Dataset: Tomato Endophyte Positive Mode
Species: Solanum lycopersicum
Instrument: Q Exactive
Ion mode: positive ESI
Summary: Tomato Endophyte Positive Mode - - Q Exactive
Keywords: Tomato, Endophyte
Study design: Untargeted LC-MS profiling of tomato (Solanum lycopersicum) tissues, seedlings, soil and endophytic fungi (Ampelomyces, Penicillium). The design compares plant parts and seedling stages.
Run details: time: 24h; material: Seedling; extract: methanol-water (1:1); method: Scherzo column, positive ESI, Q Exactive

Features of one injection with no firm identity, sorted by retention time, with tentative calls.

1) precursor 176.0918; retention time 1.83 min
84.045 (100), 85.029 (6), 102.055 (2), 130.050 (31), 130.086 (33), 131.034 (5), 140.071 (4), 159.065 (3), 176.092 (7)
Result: [M+H]+ of C7H13NO4, probably Poly(gamma-ethyl L-glutamate), CCOC(=O)CCC(N)C(=O)O. Estimated probability 0.77.
Fragment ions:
84.045 C4H6NO+
85.029 C4H5O2+
130.050 C5H8NO3+
130.086 C6H12NO2+
131.034 C5H7O4+
176.092 precursor
Chance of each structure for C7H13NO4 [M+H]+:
Poly(gamma-ethyl L-glutamate), CCOC(=O)CCC(N)C(=O)O 77%
something else 23%

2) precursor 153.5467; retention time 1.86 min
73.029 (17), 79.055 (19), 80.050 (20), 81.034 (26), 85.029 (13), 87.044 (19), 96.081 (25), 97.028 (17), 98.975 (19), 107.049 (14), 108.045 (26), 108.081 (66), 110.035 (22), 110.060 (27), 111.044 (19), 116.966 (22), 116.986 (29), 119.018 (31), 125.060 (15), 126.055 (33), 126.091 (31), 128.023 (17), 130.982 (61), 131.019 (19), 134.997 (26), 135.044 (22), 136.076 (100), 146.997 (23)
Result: Not annotated.

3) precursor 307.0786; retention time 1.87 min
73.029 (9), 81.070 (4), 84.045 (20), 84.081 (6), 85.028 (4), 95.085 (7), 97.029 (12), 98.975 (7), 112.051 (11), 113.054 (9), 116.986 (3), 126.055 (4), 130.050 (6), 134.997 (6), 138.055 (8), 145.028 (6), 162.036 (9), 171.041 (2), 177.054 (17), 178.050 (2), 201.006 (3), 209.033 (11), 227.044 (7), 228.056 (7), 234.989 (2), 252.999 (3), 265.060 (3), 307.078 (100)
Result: Fragments with one fitting formula: 130.050 C5H8NO3+, 97.029 C5H5O2+, 95.085 C7H11+, 85.028 C4H5O2+, 84.081 C5H10N+, 84.045 C4H6NO+, 81.070 C6H9+, 73.029 C3H5O2+.

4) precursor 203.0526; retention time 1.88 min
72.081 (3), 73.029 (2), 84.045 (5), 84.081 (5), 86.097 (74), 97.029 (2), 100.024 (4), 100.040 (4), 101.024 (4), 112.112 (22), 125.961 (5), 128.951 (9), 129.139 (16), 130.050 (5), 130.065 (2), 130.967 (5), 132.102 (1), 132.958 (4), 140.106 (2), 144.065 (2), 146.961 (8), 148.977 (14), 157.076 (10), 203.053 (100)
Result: Fragments with one fitting formula: 157.076 C10H9N2+, 130.050 C5H8NO3+, 84.045 C4H6NO+.

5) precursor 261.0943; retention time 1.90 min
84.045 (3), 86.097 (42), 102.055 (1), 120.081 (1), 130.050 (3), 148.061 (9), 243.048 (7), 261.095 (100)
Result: Fragments with one fitting formula: 130.050 C5H8NO3+, 86.097 C5H12N+, 84.045 C4H6NO+.

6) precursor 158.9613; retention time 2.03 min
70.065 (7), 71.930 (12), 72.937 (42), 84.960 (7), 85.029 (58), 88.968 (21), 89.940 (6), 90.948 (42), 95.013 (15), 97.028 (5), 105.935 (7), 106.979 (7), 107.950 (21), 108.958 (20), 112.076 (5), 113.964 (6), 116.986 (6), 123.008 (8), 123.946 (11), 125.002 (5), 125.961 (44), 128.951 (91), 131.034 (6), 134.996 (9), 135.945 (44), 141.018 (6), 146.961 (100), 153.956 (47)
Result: Reads as inorganic or metal-containing ion. Estimated probability 0.80.

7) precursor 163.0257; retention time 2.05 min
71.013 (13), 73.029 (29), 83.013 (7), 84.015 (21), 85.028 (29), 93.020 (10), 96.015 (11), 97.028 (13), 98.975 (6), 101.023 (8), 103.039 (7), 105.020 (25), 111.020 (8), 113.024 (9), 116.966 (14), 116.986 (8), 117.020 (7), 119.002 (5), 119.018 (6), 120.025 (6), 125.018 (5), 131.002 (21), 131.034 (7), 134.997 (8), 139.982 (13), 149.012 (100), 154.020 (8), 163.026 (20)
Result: Fragments with one fitting formula: 113.024 C5H5O3+, 103.039 C4H7O3+, 101.023 C4H5O3+, 97.028 C5H5O2+, 85.028 C4H5O2+, 83.013 C4H3O2+, 73.029 C3H5O2+, 71.013 C3H3O2+.

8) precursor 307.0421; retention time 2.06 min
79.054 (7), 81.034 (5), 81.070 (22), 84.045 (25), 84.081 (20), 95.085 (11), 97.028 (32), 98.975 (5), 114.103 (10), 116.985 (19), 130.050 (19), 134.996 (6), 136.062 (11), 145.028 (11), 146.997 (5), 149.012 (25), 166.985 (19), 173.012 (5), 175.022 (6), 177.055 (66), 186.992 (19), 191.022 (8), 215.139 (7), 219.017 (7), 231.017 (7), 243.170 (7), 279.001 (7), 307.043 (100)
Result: Fragments with one fitting formula: 130.050 C5H8NO3+, 97.028 C5H5O2+, 95.085 C7H11+, 84.081 C5H10N+, 84.045 C4H6NO+, 81.070 C6H9+, 81.034 C5H5O+, 79.054 C6H7+.

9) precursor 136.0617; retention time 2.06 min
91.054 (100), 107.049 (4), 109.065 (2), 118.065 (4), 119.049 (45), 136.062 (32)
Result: Composition C5H6N5+; not identified further. Much of the strong signal is not assigned to this ion.

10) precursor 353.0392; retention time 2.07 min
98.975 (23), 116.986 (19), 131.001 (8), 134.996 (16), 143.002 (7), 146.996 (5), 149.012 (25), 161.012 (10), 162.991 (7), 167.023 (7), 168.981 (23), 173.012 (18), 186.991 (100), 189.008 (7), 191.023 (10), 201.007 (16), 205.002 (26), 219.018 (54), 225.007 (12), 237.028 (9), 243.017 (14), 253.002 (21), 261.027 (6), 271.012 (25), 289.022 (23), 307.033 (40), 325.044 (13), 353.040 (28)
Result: Reads as metal adduct ion. Estimated probability 0.88.

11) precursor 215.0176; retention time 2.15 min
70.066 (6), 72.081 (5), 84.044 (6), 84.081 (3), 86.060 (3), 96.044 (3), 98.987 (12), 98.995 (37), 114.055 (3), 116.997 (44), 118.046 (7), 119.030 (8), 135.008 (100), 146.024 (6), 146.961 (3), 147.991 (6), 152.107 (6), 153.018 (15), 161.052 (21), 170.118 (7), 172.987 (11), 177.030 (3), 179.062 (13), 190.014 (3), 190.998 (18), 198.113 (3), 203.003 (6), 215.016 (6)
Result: C4H8KN4O4+; most likely C4H8N4O4 as [M+K]+. No structure assigned. Another ion of the same compound would help confirm this. Estimated probability 0.76.

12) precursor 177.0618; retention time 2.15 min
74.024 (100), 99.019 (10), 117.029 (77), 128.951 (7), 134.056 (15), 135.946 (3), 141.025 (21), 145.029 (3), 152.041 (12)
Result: C4H9N4O4+; most likely C4H8N4O4 as [M+H]+. No structure assigned. Estimated probability 0.82.
Fragment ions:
74.024 C2H4NO2+
99.019 C3H3N2O2+
117.029 C3H5N2O3+
134.056 C3H8N3O3+
Chance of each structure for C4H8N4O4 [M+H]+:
Allantoic acid, NC(=O)NC(NC(N)=O)C(=O)O 47%
something else 53%

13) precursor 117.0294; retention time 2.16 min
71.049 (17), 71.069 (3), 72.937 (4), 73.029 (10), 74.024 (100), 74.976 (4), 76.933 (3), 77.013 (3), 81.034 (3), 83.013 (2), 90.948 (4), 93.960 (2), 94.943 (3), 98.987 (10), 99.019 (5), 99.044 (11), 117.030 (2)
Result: Best ion formula, uncertain: C3H5N2O3+. Estimated probability 0.70.
Fragment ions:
74.024 C2H4NO2+
99.019 C3H3N2O2+
117.030 precursor

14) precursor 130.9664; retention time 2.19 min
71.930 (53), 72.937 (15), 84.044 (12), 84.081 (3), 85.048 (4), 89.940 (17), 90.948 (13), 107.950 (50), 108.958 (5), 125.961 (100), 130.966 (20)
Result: Reads as inorganic or metal-containing ion. Estimated probability 0.80.

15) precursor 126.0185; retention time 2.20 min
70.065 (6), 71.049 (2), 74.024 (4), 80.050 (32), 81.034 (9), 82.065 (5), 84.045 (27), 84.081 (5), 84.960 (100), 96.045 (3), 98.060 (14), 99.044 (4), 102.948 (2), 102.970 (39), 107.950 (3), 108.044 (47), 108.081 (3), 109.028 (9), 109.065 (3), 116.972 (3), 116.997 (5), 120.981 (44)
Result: Best ion formula, uncertain: C5H4NO3+. Another ion of the same compound would help confirm this. Much of the strong signal is not assigned to this ion.

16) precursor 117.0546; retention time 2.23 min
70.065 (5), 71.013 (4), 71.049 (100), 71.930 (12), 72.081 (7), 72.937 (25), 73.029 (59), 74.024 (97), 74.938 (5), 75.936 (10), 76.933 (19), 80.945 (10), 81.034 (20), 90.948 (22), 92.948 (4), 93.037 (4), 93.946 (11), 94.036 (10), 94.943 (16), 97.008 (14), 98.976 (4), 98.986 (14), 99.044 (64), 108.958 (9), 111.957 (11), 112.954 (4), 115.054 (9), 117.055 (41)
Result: C5H9O3+; most likely C5H8O3 as [M+H]+. No structure assigned. Estimated probability 0.72.
Fragment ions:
71.013 C3H3O2+
71.049 C4H7O+
73.029 C3H5O2+
81.034 C5H5O+
99.044 C5H7O2+
117.055 precursor

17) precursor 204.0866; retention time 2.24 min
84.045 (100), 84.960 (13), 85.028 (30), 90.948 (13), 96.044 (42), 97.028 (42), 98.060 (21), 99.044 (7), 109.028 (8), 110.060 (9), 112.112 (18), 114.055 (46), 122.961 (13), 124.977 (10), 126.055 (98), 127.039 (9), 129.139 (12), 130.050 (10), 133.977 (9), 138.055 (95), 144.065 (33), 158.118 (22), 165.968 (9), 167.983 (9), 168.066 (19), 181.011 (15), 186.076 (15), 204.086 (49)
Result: Tentatively N-acetylglucosamine, CC(=O)NC1C(O)OC(CO)C(O)C1O or a related isomer (C8H15NO6, [M+H-H2O]+). Likely class: Organooxygen compounds. Estimated probability 0.64.
Fragment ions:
84.045 C4H6NO+
85.028 C4H5O2+
96.044 C5H6NO+
97.028 C5H5O2+
98.060 C5H8NO+
99.044 C5H7O2+
109.028 C6H5O2+
110.060 C6H8NO+
114.055 C5H8NO2+
126.055 C6H8NO2+
127.039 C6H7O3+
130.050 C5H8NO3+
138.055 C7H8NO2+
144.065 C6H10NO3+
168.066 C8H10NO3+
186.076 C8H12NO4+
204.086 precursor

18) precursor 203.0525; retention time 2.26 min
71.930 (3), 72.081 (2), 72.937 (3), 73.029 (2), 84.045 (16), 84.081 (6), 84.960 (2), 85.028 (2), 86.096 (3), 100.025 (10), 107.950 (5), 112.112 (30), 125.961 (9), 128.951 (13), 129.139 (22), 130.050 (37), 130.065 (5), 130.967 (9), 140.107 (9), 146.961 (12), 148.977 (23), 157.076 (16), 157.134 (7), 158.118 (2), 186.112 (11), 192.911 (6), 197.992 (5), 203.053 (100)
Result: Fragments with one fitting formula: 157.076 C10H9N2+, 130.065 C9H8N+, 130.050 C5H8NO3+, 84.045 C4H6NO+, 73.029 C3H5O2+.

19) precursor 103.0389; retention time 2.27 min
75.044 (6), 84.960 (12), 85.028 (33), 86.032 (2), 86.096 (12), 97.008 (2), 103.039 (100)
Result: Neutral losses: H2O to 85.028, CO to 75.044. Fragments with one fitting formula: 85.028 C4H5O2+, 75.044 C3H7O2+.
